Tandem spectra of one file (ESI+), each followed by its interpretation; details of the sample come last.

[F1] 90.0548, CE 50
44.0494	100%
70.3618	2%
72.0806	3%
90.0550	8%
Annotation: Tentatively Alanine, CC(N)C(=O)O (C3H7NO2, [M+H]+). RT = 7.7 min.
Structure candidates for C3H7NO2 [M+H]+, most likely first: 0.51 Alanine, CC(N)C(=O)O; 0.13 Sarcosine, CNCC(=O)O; 0.36 other
Peak formulas, by exact mass: 44.0494 = C2H6N+ (loss of CH2O2); 90.0550 = C3H8NO2+ precursor

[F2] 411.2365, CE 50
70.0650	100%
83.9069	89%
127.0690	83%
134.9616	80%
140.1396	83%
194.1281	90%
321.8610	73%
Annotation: The ion is C18H36KN4O4+. Another ion of the same compound would help confirm this. Some main peaks are unassigned, so the spectrum may be mixed. RT = 7.7 min

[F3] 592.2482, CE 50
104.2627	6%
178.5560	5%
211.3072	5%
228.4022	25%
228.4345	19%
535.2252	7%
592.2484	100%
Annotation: The ion is C24H39KN7O8+. Another ion of the same compound would help confirm this. RT = 7.7 min

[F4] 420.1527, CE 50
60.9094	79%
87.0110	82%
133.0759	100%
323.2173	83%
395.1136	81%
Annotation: The ion is C18H27KN3O6+. Another ion of the same compound would help confirm this. Some main peaks are unassigned, so the spectrum may be mixed. RT = 7.7 min

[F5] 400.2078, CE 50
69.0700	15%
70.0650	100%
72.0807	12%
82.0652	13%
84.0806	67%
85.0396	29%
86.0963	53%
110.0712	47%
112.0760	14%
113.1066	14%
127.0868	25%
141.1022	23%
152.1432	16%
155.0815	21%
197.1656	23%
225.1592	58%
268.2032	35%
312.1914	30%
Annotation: Best ion formula, uncertain: C18H30N3O7+. Another ion of the same compound would help confirm this. RT = 7.7 min.
Peak formulas, by exact mass: 69.0700 = C5H9+; 70.0650 = C4H8N+; 72.0807 = C4H10N+; 82.0652 = C5H8N+; 84.0806 = C5H10N+; 85.0396 = C3H5N2O+; 86.0963 = C5H12N+; 110.0712 = C5H8N3+; 113.1066 = C6H13N2+; 127.0868 = C6H11N2O+; 141.1022 = C7H13N2O+; 152.1432 = C10H18N+; 155.0815 = C7H11N2O2+; 197.1656 = C11H21N2O+; 225.1592 = C12H21N2O2+; 312.1914 = C15H26N3O4+ (loss of C3H4O3)

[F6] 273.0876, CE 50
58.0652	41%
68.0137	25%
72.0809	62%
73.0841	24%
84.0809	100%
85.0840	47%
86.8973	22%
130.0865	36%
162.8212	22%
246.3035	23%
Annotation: Likely Thr-Met, CSCCC(NC(=O)C(N)C(C)O)C(=O)O or a close isomer (C9H18N2O4S, [M+Na]+). Another ion of the same compound would help confirm this. RT = 7.7 min.
Peak formulas, by exact mass: 58.0652 = C3H8N+; 68.0137 = C3H2NO+; 72.0809 = C4H10N+; 84.0809 = C5H10N+; 130.0865 = C6H12NO2+

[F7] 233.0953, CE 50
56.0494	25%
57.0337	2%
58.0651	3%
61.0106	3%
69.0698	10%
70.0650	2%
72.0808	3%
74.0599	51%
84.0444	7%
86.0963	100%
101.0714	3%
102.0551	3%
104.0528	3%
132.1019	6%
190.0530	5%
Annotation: Best ion formula, uncertain: C9H17N2O3S+. The spectrum may be mixed. RT = 7.7 min.
Peak formulas, by exact mass: 56.0494 = C3H6N+; 69.0698 = C5H9+; 74.0599 = C3H8NO+; 84.0444 = C4H6NO+; 86.0963 = C5H12N+; 132.1019 = C6H14NO2+; 190.0530 = C7H12NO3S+ (loss of C2H5N)

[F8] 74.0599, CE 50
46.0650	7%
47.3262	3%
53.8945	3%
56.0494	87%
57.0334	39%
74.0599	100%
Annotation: Ion C3H8NO+, likely [M+H]+ of C3H7NO; structure open. RT = 7.8 min.
Structure candidates for C3H7NO [M+H]+, most likely first: 0.39 Aminoacetone, CC(=O)CN; 0.09 Propanamide, CCC(N)=O; 0.03 2-aminoprop-2-en-1-ol, C=C(N)CO; 0.49 other
Peak formulas, by exact mass: 46.0650 = C2H8N+ (loss of CO); 56.0494 = C3H6N+ (loss of H2O); 57.0334 = C3H5O+ (loss of NH3); 74.0599 = C3H8NO+ precursor

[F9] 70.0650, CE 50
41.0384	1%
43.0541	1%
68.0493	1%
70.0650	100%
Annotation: The ion is C4H8N+. RT = 7.8 min.
Peak formulas, by exact mass: 41.0384 = C3H5+ (loss of CH3N); 43.0541 = C3H7+ (loss of HCN); 70.0650 = C4H8N+ precursor

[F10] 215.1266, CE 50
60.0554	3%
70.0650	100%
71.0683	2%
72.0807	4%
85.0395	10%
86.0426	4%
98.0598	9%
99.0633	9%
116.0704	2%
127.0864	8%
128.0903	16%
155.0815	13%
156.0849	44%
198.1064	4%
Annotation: Small ions: 155.0815 C7H11N2O2+, 70.0650 C4H8N+. Possible markers: 70.0650 (proline immonium). No confident formula. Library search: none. The spectrum may be mixed. RT = 7.8 min

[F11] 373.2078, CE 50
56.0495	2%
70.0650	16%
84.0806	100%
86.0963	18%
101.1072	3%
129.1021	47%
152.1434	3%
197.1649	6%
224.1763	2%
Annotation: Best ion formula, uncertain: C16H29N4O6+. The spectrum may be mixed. RT = 7.8 min.
Peak formulas, by exact mass: 70.0650 = C4H8N+; 84.0806 = C5H10N+; 86.0963 = C5H12N+; 129.1021 = C6H13N2O+; 197.1649 = C11H21N2O+

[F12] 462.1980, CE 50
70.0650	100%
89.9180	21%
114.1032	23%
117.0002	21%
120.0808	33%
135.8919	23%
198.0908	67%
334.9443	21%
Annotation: Small ions: 120.0808 C8H10N+, 70.0650 C4H8N+. Possible markers: 120.0808 (phenylalanine immonium), 70.0650 (proline immonium). No confident formula. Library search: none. RT = 7.8 min

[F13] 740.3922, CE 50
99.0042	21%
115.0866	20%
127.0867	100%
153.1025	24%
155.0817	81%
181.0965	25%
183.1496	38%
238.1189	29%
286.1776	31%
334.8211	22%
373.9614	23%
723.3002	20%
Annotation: Small ions: 155.0817 C7H11N2O2+, 153.1025 C8H13N2O+, 127.0867 C6H11N2O+, 115.0866 C5H11N2O+. No confident formula. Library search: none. RT = 7.8 min

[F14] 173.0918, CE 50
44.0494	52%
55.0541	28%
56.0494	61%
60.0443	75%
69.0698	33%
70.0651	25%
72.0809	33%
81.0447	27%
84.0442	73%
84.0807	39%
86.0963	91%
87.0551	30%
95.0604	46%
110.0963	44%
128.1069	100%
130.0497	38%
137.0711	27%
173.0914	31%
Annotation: The ion is C7H13N2O3+. The spectrum may be mixed. RT = 7.8 min.
Peak formulas, by exact mass: 44.0494 = C2H6N+; 55.0541 = C4H7+; 56.0494 = C3H6N+; 60.0443 = C2H6NO+; 69.0698 = C5H9+; 70.0651 = C4H8N+; 72.0809 = C4H10N+; 81.0447 = C4H5N2+ (loss of C3H8O3); 84.0442 = C4H6NO+ (loss of C3H7NO2); 84.0807 = C5H10N+ (loss of C2H3NO3); 86.0963 = C5H12N+ (loss of C2HNO3); 87.0551 = C3H7N2O+ (loss of C4H6O2); 95.0604 = C5H7N2+ (loss of C2H6O3); 130.0497 = C5H8NO3+ (loss of C2H5N); 137.0711 = C7H9N2O+ (loss of 2 H2O); 173.0914 = C7H13N2O3+ precursor

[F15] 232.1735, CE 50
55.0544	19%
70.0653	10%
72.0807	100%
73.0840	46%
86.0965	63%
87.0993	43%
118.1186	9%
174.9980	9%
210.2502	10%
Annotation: [M+H]+ of C11H22N2O3; a weak lead is ValylIsoleucine, CCC(C)C(NC(=O)C(N)C(C)C)C(=O)O or something close to it. What was isolated is the M+1 isotope of that ion. RT = 7.8 min

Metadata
Species: Escherichia coli
Mass spectrometer: Thermo Orbitrap Exploris 240
Sample: strain: clinical isolate; dose: 4x MIC; material: culture supernatant; time: 4 h
Dataset: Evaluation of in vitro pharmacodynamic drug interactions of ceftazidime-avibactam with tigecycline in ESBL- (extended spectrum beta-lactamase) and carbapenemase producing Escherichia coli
